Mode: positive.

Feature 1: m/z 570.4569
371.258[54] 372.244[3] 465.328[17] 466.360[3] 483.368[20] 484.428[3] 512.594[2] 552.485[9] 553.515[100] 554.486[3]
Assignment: Best ion formula, uncertain: C29H64NO9+. A better scan would help confirm this. Some main peaks are unassigned, so the spectrum may be mixed. Retention 19.6 min.

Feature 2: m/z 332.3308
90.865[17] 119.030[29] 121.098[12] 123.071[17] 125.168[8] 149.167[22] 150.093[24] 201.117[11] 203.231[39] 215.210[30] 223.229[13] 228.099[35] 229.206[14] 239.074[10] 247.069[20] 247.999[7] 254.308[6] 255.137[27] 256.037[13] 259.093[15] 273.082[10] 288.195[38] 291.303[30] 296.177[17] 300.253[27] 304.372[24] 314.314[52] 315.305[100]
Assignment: The ion is C23H42N+. Some main peaks are unassigned, so the spectrum may be mixed. Retention 20.4 min.

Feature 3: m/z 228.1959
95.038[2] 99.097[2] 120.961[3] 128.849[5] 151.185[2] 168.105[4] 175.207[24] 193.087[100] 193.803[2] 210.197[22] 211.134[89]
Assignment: The ion is C13H26NO2+. Some main peaks are unassigned, so the spectrum may be mixed. Retention 20.5 min.

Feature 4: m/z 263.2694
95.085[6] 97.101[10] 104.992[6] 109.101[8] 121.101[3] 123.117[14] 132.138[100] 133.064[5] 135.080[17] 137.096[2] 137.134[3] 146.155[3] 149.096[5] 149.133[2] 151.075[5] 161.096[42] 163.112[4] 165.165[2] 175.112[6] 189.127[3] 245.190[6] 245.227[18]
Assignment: Possibly a dimer of the ion at 132.138. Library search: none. No confident formula. By mass alone: 132.138 C7H18NO+. Retention 20.7 min.

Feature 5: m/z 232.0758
95.107[1] 105.033[9][C7H5O+] 108.062[1] 120.834[1] 138.942[1] 173.107[1] 174.128[2] 204.081[15][C15H10N+ (CO lost)] 232.076[100][precursor]
Assignment: [M+H-H2O]+ of C16H11NO2; a weak lead is 2-Cyano-3,3-diphenylacrylic acid, N#CC(C(=O)O)=C(c1ccccc1)c1ccccc1 or something close to it. Estimated probability 0.59. Retention 20.8 min.
Possible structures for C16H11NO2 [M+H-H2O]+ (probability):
2-Cyano-3,3-diphenylacrylic acid, N#CC(C(=O)O)=C(c1ccccc1)c1ccccc1: 38%
not listed: 62%

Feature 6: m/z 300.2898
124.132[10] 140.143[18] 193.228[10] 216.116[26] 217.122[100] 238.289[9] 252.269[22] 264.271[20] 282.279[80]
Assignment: The ion is C18H38NO2+. Retention 20.8 min.

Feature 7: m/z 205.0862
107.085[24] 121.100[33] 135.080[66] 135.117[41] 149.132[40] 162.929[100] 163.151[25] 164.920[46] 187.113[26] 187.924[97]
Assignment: Best ion formula, uncertain: C12H13O3+. A better scan would help confirm this. Retention 21.1 min.

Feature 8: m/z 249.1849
94.984[3] 98.011[3] 101.060[3][C5H9O2+] 107.049[4][C7H7O+] 109.101[16][C8H13+] 118.123[15] 121.099[3] 123.081[4][C8H11O+] 123.117[5][C9H15+] 132.138[53] 133.064[4][C9H9O+] 135.081[29][C9H11O+] 137.134[3] 147.080[5][C10H11O+] 149.096[16][C10H13O+] 151.075[22][C9H11O2+ (C7H14 lost)] 161.096[15][C11H13O+ (C5H12O lost)] 163.112[4][C11H15O+ (C5H10O lost)] 164.921[7] 165.091[10][C10H13O2+ (C6H12 lost)] 166.897[3] 175.112[27][C12H15O+ (C4H10O lost)] 177.128[4][C12H17O+ (C4H8O lost)] 179.107[17][C11H15O2+ (C5H10 lost)] 193.123[8][C12H17O2+ (C4H8 lost)] 207.125[5] 231.174[11][C16H23O+ (H2O lost)] 245.255[5] 249.184[100][precursor]
Assignment: Ion C16H25O2+, likely [M+H]+ of C16H24O2; structure open. Likely class: Organooxygen compounds. Estimated probability 0.93. Retention 21.1 min.

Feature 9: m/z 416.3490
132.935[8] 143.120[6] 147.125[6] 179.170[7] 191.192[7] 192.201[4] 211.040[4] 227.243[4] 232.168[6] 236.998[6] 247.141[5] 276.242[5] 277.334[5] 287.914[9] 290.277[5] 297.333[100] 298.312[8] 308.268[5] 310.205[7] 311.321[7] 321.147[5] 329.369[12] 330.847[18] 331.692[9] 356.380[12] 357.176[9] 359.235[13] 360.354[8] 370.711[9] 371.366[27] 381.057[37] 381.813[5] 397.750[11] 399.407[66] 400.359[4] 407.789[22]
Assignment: Best ion formula, uncertain: C25H47NNaO2+. Another ion of the same compound would help confirm this. Some main peaks are unassigned, so the spectrum may be mixed. Retention 23.5 min.

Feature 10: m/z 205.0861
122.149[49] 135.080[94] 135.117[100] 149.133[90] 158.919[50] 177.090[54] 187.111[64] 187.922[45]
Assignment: Best ion formula, uncertain: C12H13O3+. This spectrum alone may not be enough to confirm it. Retention 25.4 min.

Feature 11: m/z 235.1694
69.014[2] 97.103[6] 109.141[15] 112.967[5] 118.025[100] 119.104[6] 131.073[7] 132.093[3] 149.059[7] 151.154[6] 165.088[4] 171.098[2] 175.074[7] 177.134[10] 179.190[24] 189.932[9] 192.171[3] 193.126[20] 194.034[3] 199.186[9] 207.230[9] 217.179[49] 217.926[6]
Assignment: Best ion formula, uncertain: C15H23O2+. A better scan would help confirm this. Some main peaks are unassigned, so the spectrum may be mixed. Retention 25.4 min.

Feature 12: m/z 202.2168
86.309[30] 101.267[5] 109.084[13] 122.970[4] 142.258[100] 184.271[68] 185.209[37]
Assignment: Best ion formula, uncertain: C12H28NO+. Some main peaks are unassigned, so the spectrum may be mixed. Retention 25.4 min.

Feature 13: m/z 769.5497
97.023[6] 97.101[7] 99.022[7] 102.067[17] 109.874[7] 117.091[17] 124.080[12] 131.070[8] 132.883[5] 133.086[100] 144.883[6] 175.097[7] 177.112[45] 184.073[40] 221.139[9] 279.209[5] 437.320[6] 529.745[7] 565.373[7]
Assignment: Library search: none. No confident formula. By mass alone: 133.086 C6H13O3+, 117.091 C6H13O2+, 97.101 C7H13+. Possible markers: 133.086 (polyethylene glycol unit). Retention 25.8 min.

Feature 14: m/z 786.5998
184.030[100] 522.656[3] 562.535[4] 601.627[11][C42H81O+] 674.629[18] 699.835[2] 726.542[3] 727.770[3] 728.745[5] 768.337[4]
Assignment: Best ion formula, uncertain: C44H85NO8P+. Likely class: Glycerophospholipids. Estimated probability 0.82. Retention 26.0 min.

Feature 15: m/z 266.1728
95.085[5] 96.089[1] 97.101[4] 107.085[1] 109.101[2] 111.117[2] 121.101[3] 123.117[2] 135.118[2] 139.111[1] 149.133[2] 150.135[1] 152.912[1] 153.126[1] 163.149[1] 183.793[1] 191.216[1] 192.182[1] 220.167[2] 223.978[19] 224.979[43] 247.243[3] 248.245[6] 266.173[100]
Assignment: Best ion formula, uncertain: C13H25NNaO3+. Another ion of the same compound would help confirm this. Retention 26.2 min.

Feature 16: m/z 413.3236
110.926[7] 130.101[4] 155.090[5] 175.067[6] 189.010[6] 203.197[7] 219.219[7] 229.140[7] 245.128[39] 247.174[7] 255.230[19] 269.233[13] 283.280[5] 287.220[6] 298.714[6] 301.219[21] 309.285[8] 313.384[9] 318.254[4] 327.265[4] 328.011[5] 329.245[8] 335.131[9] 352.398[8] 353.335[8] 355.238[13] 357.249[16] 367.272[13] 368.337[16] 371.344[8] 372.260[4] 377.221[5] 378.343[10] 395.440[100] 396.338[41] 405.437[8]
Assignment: Best ion formula, uncertain: C22H46NaO5+. Another ion of the same compound would help confirm this. Retention 26.3 min.

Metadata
Species: Homo sapiens
MS platform: LTQ Orbitrap Velos
Method: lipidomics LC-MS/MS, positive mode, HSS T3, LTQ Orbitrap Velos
Time: 36 h
Material: primary lung fibroblasts
Treatment: icMERS-CoV infection
Dataset: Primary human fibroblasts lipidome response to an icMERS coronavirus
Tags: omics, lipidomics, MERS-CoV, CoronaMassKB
